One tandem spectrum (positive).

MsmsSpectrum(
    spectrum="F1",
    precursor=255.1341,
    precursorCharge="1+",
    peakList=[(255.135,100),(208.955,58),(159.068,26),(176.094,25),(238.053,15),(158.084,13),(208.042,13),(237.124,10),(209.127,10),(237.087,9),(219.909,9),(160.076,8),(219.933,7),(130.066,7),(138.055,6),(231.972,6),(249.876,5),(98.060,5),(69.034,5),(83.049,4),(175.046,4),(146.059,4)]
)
Ion formula probably C12H19N2O4+. A better scan would help confirm this. It comes off at 67 s.

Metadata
Source given for the study: environmental samples
Acquired on: Q Exactive
Setting: CTD cast seawater
Material: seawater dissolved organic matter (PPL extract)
Method: LC-MS/MS positive mode, Q Exactive
Dataset: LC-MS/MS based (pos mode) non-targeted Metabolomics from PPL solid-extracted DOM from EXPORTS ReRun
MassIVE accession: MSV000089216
